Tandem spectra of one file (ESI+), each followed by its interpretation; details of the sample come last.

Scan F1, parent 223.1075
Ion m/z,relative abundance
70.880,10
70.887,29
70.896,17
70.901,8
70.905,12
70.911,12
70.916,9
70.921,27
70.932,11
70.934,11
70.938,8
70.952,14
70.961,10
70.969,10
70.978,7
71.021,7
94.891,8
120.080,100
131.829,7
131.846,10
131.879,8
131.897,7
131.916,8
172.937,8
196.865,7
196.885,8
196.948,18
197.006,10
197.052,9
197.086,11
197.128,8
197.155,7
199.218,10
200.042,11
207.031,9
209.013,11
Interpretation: Ion formula probably C11H15N2O3+. Much of the strong signal is not assigned to this ion. Retention time: 2.7 min.

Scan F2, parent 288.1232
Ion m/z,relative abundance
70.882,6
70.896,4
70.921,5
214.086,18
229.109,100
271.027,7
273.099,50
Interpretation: Formula candidates: C16H18NO4+ (score 0.80, explains 43%). If right, neutral C16H17NO4, [M+H]+. Retention time: 2.2 min.

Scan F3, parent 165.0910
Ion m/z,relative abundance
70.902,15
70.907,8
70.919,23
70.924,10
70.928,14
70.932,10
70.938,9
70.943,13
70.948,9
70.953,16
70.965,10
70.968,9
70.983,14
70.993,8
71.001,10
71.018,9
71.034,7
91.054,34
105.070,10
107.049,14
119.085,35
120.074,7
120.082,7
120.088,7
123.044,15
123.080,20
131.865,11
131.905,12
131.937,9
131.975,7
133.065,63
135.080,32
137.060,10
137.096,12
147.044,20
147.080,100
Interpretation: Ion C10H13O2+, likely [M+H]+ of C10H12O2; structure open. Estimated probability 0.89. Retention time: 4.5 min.
Candidates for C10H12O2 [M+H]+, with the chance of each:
Duroquinone, CC1=C(C)C(=O)C(C)=C(C)C1=O: 23%
something else: 77%
Annotated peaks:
147.080 C10H11O+ (H2O lost)
137.096 C9H13O+ (CO lost)
137.060 C8H9O2+ (C2H4 lost)
135.080 C9H11O+ (CH2O lost)
133.065 C9H9O+ (CH4O lost)
123.080 C8H11O+ (C2H2O lost)
123.044 C7H7O2+ (C3H6 lost)
119.085 C9H11+ (CH2O2 lost)
107.049 C7H7O+ (C3H6O lost)
105.070 C8H9+ (C2H4O2 lost)
91.054 C7H7+ (C3H6O2 lost)

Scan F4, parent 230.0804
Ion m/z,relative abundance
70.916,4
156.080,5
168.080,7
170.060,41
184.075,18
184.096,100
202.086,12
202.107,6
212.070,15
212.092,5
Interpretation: Ion formula probably C13H12NO3+. Much of the strong signal is not assigned to this ion. Retention time: 1.9 min.

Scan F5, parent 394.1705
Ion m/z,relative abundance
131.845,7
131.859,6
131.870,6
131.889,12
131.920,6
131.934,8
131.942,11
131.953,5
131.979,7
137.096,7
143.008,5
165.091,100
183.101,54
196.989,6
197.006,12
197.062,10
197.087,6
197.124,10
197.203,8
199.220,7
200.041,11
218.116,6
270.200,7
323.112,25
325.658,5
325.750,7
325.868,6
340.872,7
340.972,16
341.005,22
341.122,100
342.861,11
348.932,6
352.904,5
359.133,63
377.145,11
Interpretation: Ion C16H28NO10+, likely [M+NH4]+ of C16H24O10; structure open. This scan alone may not settle the call. Estimated probability 0.72. Retention time: 4.4 min.
Annotated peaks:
359.133 C16H23O9+ (H2O + NH3 lost)
341.122 C16H21O8+ (2 H2O + NH3 lost)
323.112 C16H19O7+ (H9NO3 lost)
183.101 C10H15O3+
165.091 C10H13O2+
137.096 C9H13O+

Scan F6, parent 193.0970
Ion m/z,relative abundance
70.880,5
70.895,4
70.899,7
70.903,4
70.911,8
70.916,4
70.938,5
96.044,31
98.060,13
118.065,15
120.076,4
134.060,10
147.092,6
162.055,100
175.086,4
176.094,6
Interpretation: Ion C10H13N2O2+, likely [M+H]+ of C10H12N2O2; structure open. Estimated probability 0.85. Retention time: 1.6 min.
Candidates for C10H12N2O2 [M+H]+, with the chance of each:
cotinine N-oxide, CN1C(=O)CCC1c1ccc[n+]([O-])c1: 20%
Oxoamide, CNC(=O)CCC(=O)c1cccnc1: 5%
5'-hydroxycotinine, CN1C(=O)CCC1(O)c1cccnc1: 4%
something else: 71%
Annotated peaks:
175.086 C10H11N2O+ (H2O lost)
162.055 C9H8NO2+ (CH5N lost)
147.092 C9H11N2+ (CH2O2 lost)
134.060 C8H8NO+ (C2H5NO lost)
118.065 C8H8N+ (C2H5NO2 lost)
98.060 C5H8NO+ (C5H5NO lost)
96.044 C5H6NO+ (C5H7NO lost)

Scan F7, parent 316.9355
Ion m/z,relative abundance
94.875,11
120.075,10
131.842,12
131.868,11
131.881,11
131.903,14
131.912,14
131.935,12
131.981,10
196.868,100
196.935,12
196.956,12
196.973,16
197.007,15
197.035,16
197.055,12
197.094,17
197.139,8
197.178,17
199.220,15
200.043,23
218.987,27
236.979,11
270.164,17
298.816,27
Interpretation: Reads as inorganic or metal-containing ion. Estimated probability 0.65. Retention time: 1.1 min.

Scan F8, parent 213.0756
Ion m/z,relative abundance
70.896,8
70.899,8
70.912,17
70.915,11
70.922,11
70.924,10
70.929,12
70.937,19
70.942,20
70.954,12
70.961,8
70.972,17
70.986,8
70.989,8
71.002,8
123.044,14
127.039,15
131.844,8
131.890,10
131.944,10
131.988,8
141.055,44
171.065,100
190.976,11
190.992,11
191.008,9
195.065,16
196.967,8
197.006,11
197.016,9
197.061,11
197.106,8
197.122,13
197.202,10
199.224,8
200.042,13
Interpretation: Ion formula C10H13O5+; adduct and structure open. Much of the strong signal is not assigned to this ion. Retention time: 3.5 min.

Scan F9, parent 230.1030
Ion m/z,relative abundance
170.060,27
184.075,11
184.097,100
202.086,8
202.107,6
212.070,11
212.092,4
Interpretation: Ion formula probably C10H16NO5+. This scan alone may not settle the call. Estimated probability 0.79. Retention time: 1.9 min.
Annotated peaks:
202.107 C9H16NO4+ (CO lost)
184.097 C9H14NO3+ (CH2O2 lost)

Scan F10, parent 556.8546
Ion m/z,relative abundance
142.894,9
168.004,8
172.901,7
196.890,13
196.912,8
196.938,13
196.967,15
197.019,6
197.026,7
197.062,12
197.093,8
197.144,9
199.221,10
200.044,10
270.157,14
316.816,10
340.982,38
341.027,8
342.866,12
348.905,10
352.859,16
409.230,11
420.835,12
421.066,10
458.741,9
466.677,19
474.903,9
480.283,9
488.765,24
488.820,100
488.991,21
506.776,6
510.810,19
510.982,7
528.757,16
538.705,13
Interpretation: Reads as inorganic or metal-containing ion. Estimated probability 0.65. Retention time: 0.9 min.

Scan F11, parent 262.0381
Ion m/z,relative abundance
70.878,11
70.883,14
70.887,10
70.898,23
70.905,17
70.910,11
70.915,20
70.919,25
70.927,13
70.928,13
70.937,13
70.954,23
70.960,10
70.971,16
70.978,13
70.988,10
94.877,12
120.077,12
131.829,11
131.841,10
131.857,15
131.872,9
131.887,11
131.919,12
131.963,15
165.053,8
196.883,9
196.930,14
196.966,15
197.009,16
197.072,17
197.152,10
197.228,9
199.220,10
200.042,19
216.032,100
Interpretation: Ion formula probably C9H12NO6S+. Much of the strong signal is not assigned to this ion. Retention time: 1.7 min.

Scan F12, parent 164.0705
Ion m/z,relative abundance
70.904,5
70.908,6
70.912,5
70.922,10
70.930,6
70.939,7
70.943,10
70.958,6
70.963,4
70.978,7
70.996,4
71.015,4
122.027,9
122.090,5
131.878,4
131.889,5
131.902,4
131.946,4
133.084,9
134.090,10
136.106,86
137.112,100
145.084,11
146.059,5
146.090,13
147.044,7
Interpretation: Ion formula probably C9H10NO2+. Much of the strong signal is not assigned to this ion. Retention time: 3.6 min.

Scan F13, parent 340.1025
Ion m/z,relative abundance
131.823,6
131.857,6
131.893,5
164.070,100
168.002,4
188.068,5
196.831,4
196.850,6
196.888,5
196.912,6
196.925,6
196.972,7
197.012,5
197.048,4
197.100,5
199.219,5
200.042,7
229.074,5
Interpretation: Ion formula probably C15H18NO8+. Estimated probability 0.54. Retention time: 2.3 min.
Annotated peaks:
164.070 C9H10NO2+ (C6H8O6 lost)

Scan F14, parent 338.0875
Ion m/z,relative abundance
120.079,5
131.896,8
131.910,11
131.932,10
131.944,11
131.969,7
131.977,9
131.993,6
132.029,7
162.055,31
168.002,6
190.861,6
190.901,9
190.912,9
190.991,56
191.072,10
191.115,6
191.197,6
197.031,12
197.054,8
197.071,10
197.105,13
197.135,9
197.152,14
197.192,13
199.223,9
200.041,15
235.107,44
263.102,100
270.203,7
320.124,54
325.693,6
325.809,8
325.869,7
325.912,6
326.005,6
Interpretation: Ion formula probably C15H16NO8+. This scan alone may not settle the call. Much of the strong signal is not assigned to this ion. Retention time: 3.9 min.

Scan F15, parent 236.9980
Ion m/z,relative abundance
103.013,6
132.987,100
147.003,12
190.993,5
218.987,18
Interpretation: Precursor loses H2O to 218.987. Formula candidates: C8H10ClO4S+ (score 0.27, explains 44%); C7H10O5PS+ (score 0.26, explains 48%). Retention time: 1.1 min.

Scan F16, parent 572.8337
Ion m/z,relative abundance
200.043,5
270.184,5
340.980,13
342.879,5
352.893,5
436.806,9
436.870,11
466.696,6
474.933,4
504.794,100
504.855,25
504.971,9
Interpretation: Reads as inorganic or metal-containing ion. Estimated probability 0.65. Retention time: 0.9 min.

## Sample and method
Sample origin: Homo sapiens
Acquired on: LTQ Orbitrap
Material: urine
Time: 48 h
Treatment: blueberry (Vaccinium corymbosum) supplement
Method: positive ionization, DDA, LTQ Orbitrap
Study: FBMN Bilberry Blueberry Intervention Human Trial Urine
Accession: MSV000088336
